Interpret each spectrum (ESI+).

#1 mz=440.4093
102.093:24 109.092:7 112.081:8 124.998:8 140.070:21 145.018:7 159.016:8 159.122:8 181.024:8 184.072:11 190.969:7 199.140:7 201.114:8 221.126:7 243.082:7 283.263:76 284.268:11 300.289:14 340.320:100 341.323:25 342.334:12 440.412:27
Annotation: Best ion formula, uncertain: C27H54NO3+. Retention time: 260 s.
Fragment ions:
m/z 102.093 C5H12NO+
m/z 140.070 C7H10NO2+
m/z 283.263 C18H35O2+
m/z 300.289 C18H38NO2+
m/z 340.320 C21H42NO2+
m/z 342.334 C21H44NO2+ (loss of C6H10O)
m/z 440.412 precursor

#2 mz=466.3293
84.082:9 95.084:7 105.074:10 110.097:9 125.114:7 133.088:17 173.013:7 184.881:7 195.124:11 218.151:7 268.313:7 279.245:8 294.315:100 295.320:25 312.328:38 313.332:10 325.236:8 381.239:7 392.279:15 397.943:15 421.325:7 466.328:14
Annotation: Tentatively the lipid LPE O-18:1 (C23H48NO6P, [M+H]+). Retention time: 268 s.
Fragment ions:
m/z 84.082 C5H10N+
m/z 95.084 C7H11+
m/z 110.097 C7H12N+
m/z 294.315 C20H40N+
m/z 312.328 C20H42NO+
m/z 381.239 C18H38O6P+ (loss of C5H11N)
m/z 466.328 precursor

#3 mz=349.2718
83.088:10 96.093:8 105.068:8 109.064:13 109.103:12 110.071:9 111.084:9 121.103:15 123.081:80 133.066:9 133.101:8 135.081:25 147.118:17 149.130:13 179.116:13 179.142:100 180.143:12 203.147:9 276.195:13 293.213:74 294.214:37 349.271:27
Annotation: Best ion formula, uncertain: C22H37O3+. Retention time: 271 s.
Fragment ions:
m/z 109.064 C7H9O+
m/z 123.081 C8H11O+
m/z 133.066 C9H9O+
m/z 133.101 C10H13+
m/z 135.081 C9H11O+
m/z 147.118 C11H15+
m/z 179.142 C12H19O+
m/z 293.213 C18H29O3+ (loss of C4H8)
m/z 349.271 precursor
Ranked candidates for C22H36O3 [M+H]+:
CCCC=Cc1oc(CCCCCCCCCCC(=O)O)c(C)c1C 0.15
12,15-Epoxy-13,14-dimethyleicosa-10,12,14-trienoic acid, CCCCCc1oc(C=CCCCCCCCCC(=O)O)c(C)c1C 0.07
CC(C)C1CC2OC(C)(C)OC2CC1(C)CCC1(C)C=CC(=O)CC1 0.04
not listed 0.74

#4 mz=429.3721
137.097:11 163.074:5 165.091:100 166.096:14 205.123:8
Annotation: Likely formula C29H48O2 ([M+H]+, ion C29H49O2+). Class: Prenol lipids. Retention time: 276 s.
Fragment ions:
m/z 137.097 C9H13O+
m/z 163.074 C10H11O2+
m/z 165.091 C10H13O2+
m/z 205.123 C13H17O2+
Ranked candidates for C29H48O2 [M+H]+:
Cc1c(C)c2c(c(C)c1O)CCC(C)(C=CCC(C)CCCC(C)CCCC(C)C)O2 0.19
Cc1c(C)c2c(c(C)c1O)CCC(C)(CCCC(C)CCCC(C)CCC1CC1C)O2 0.05
C=C(C)C(CCC(C)CCCC(C)C)CCC1(C)CCc2c(C)c(O)c(C)c(C)c2O1 0.04
CCCCCCCCCCCCCC=CCC1(C)CCc2c(C)c(O)c(C)c(C)c2O1 0.03
not listed 0.69

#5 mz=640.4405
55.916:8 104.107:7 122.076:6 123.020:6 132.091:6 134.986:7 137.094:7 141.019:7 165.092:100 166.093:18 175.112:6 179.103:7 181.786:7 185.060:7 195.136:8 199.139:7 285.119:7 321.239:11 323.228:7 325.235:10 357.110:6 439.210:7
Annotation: Best ion formula, uncertain: C35H62NO9+. Retention time: 281 s.
Fragment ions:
m/z 141.019 C6H5O4+
m/z 165.092 C10H13O2+
m/z 175.112 C12H15O+
m/z 185.060 C12H9O2+
m/z 285.119 C10H21O9+
m/z 325.235 C19H33O4+

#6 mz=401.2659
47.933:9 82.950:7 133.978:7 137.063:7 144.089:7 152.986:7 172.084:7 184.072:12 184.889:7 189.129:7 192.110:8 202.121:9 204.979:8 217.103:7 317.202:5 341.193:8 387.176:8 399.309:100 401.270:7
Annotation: Composition C23H38NaO4+; not identified further. Another ion of the same compound would help confirm this. Much of the strong signal is not assigned to this ion. Retention time: 298 s.

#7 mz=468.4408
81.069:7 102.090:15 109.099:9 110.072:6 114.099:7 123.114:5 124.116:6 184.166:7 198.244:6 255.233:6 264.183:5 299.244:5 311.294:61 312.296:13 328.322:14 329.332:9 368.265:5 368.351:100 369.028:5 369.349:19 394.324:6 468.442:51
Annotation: Tentatively CCCCCCCCCCCCCCCCCC(=O)OCCN1C(C)(C)CC(O)CC1(C)C or a related isomer (C29H57NO3, [M+H]+). Class: Fatty Acyls. Retention time: 307 s.
Fragment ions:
m/z 81.069 C6H9+
m/z 102.090 C5H12NO+
m/z 255.233 C16H31O2+
m/z 311.294 C20H39O2+
m/z 328.322 C20H42NO2+
m/z 368.351 C23H46NO2+
m/z 369.349 C27H45+ (loss of C2H13NO3)
m/z 468.442 precursor
Ranked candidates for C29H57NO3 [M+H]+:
CCCCCCCCCCCCCCCCCC(=O)OCCN1C(C)(C)CC(O)CC1(C)C 0.36
not listed 0.64

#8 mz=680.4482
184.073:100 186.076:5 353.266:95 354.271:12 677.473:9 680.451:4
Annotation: Likely formula C34H66NO10P ([M+H]+, ion C34H67NO10P+). Class: Glycerophospholipids. Retention time: 314 s.
Fragment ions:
m/z 184.073 C5H15NO4P+
m/z 353.266 C21H37O4+
m/z 680.451 precursor

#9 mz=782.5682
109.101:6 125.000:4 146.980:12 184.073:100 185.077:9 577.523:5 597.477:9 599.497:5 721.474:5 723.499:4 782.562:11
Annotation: Best ion formula, uncertain: C44H81NO8P+. Class: Glycerophospholipids. Retention time: 323 s.
Fragment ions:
m/z 109.101 C8H13+
m/z 125.000 C2H6O4P+
m/z 184.073 C5H15NO4P+
m/z 577.523 C37H69O4+
m/z 723.499 C41H72O8P+ (loss of C3H9N)
m/z 782.562 precursor

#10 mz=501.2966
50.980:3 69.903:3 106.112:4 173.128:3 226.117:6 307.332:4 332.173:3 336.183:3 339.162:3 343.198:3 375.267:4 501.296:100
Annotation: Best ion formula, uncertain: C31H42NaO4+. Another ion of the same compound would help confirm this. Retention time: 331 s.

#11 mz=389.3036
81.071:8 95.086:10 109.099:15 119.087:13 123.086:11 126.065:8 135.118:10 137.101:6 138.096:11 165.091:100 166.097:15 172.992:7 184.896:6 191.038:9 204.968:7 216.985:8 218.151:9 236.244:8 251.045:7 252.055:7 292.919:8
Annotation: Likely formula C25H40O3 ([M+H]+, ion C25H41O3+). Class: Benzopyrans. A better scan would help confirm this. Retention time: 342 s.
Fragment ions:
m/z 81.071 C6H9+
m/z 95.086 C7H11+
m/z 135.118 C10H15+
m/z 165.091 C10H13O2+
Ranked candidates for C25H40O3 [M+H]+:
CC(=O)C(C)CCCC(C)CCCC1(C)CCc2c(C)c(O)c(C)c(C)c2O1 0.36
CCCCCCCCCCC1(C)CCc2c(C)c(OC(C)=O)c(C)c(C)c2O1 0.04
not listed 0.60

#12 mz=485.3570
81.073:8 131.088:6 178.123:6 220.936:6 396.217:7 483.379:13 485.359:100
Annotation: Composition C29H50NaO4+; not identified further. Another ion of the same compound would help confirm this. Retention time: 351 s.

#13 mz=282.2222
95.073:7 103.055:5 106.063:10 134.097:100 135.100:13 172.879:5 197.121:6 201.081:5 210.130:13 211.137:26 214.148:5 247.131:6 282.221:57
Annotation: Tentatively N-phenyl-4-(2,4,4-trimethylpentan-2-yl)aniline, CC(C)(C)CC(C)(C)c1ccc(Nc2ccccc2)cc1 (C20H27N, [M+H]+). Class: Benzene and substituted derivatives. Retention time: 356 s.
Fragment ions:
m/z 103.055 C8H7+
m/z 134.097 C9H12N+
m/z 282.221 precursor
Ranked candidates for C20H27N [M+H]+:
N-phenyl-4-(2,4,4-trimethylpentan-2-yl)aniline, CC(C)(C)CC(C)(C)c1ccc(Nc2ccccc2)cc1 0.56
DBDPA, CC(C)(C)c1ccc(Nc2ccc(C(C)(C)C)cc2)cc1 0.10
4-(2-methylheptan-2-yl)-N-phenylaniline, CCCCCC(C)(C)c1ccc(Nc2ccccc2)cc1 0.06
not listed 0.28

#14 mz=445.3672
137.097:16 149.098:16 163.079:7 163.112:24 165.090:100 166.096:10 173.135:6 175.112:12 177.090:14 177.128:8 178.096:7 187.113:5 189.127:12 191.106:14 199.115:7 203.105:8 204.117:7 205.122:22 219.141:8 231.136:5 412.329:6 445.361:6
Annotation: Best ion formula, uncertain: C29H49O3+. Retention time: 362 s.
Fragment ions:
m/z 137.097 C9H13O+
m/z 149.098 C10H13O+
m/z 163.112 C11H15O+
m/z 165.090 C10H13O2+
m/z 175.112 C12H15O+
m/z 177.090 C11H13O2+
m/z 177.128 C12H17O+
m/z 187.113 C13H15O+
m/z 189.127 C13H17O+
m/z 191.106 C12H15O2+
m/z 205.122 C13H17O2+
m/z 231.136 C15H19O2+
Ranked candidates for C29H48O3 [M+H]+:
Cc1c(C)c2c(c(C)c1O)CCC(C)(CCCC(C)CCCC(C)CCCC1(C)CO1)O2 (in silico) 0.08
Cc1c(C)c2c(c(C)c1O)CC(=O)C(C)(CCCC(C)CCCC(C)CCCC(C)C)O2 0.04
Cc1c(C)c2c(c(C)c1O)CCC(C)(CCCC(C)CCCC(C)CCCC(C)C=O)O2 (in silico) 0.03
not listed 0.85

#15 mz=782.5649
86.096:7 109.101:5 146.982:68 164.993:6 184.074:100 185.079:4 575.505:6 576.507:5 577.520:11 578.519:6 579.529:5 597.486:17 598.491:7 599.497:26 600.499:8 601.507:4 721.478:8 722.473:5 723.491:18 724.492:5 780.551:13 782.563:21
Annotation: Best ion formula, uncertain: C42H82NNaO8P+. Retention time: 364 s.
Fragment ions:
m/z 86.096 C5H12N+
m/z 109.101 C8H13+
m/z 146.982 C2H5NaO4P+
m/z 164.993 C2H7NaO5P+
m/z 576.507 C33H71NO4P+
m/z 723.491 C39H73NaO8P+ (loss of C3H9N)
m/z 782.563 precursor

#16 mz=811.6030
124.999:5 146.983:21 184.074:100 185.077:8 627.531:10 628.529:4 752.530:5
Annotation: Probably PC 38:4, C46H84NO8P, as [M+H]+. The selected precursor is its M+1 isotope peak. Retention time: 376 s.

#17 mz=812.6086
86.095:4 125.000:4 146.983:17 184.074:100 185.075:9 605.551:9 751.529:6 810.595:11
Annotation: Tentatively the lipid PC 38:3 (C46H86NO8P, [M+H]+). Retention time: 377 s.
Fragment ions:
m/z 86.095 C5H12N+
m/z 125.000 C2H6O4P+
m/z 146.983 C4H4O4P+
m/z 184.074 C5H15NO4P+
m/z 605.551 C39H73O4+

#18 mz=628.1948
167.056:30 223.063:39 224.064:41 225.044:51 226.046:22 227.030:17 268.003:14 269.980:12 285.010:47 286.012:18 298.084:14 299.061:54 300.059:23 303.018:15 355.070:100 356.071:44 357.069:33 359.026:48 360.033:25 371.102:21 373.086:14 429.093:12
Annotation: Reads as siloxane background ion. Retention time: 399 s.

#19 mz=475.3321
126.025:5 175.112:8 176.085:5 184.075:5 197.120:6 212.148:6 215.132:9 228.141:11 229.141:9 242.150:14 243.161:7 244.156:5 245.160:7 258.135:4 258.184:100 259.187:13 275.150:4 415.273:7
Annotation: Best ion formula, uncertain: C31H43N2O2+. A better scan would help confirm this. Retention time: 402 s.
Fragment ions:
m/z 175.112 C12H15O+
m/z 184.075 C12H10NO+
m/z 258.184 C17H24NO+
m/z 415.273 C28H35N2O+ (loss of C3H8O)

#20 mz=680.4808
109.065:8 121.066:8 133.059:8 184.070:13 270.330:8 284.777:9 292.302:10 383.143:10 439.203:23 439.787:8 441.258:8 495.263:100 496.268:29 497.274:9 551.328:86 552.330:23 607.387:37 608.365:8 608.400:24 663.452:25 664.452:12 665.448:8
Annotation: [M+NH4]+ of C42H63O4P; probably Tris(2,4-di-tert-butylphenyl)phosphate, CC(C)(C)c1ccc(OP(=O)(Oc2ccc(C(C)(C)C)cc2C(C)(C)C)Oc2ccc(C(C)(C)C)cc2C(C)(C)C)c(C(C)(C)C)c1 or a near isomer. Class: Organic phosphoric acids and derivatives. Retention time: 411 s.
Fragment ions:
m/z 109.065 C7H9O+
m/z 292.302 C20H38N+
m/z 383.143 C22H24O4P+
m/z 439.203 C26H32O4P+
m/z 441.258 C27H38O3P+
m/z 495.263 C30H40O4P+
m/z 551.328 C34H48O4P+
m/z 607.387 C38H56O4P+ (loss of C4H11N)
m/z 663.452 C42H64O4P+ (loss of NH3)
m/z 664.452 C41H63NO4P+ (loss of CH4)
Ranked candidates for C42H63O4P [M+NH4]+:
Tris(2,4-di-tert-butylphenyl)phosphate, CC(C)(C)c1ccc(OP(=O)(Oc2ccc(C(C)(C)C)cc2C(C)(C)C)Oc2ccc(C(C)(C)C)cc2C(C)(C)C)c(C(C)(C)C)c1 0.40
not listed 0.60

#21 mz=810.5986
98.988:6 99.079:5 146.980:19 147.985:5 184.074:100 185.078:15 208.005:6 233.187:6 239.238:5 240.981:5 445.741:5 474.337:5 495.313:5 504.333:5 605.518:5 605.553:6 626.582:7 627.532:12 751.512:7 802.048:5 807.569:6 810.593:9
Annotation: Likely formula C46H84NO8P ([M+H]+, ion C46H85NO8P+). Class: Glycerophospholipids. Retention time: 413 s.
Fragment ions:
m/z 99.079 C6H11O+
m/z 184.074 C5H15NO4P+
m/z 239.238 C16H31O+
m/z 474.337 C25H49NO5P+
m/z 605.518 C38H69O5+
m/z 605.553 C39H73O4+
m/z 810.593 precursor

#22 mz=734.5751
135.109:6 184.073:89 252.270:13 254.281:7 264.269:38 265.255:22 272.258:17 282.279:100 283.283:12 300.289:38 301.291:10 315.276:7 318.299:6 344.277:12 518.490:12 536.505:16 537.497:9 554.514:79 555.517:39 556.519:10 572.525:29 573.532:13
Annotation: Neutral losses: C6H10O5 to 572.525, C6H12O6 to 554.514. Tentative formulas, best first: C47H76NO5+, score 0.09. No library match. Retention time: 420 s.

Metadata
Sample origin: Mus musculus
Mass spectrometer: impact
Study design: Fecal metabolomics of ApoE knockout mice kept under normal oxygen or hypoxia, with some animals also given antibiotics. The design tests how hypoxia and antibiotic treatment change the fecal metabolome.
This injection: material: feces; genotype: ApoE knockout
Dataset: ApoE-Knockout Mice Hypoxia Antibiotics
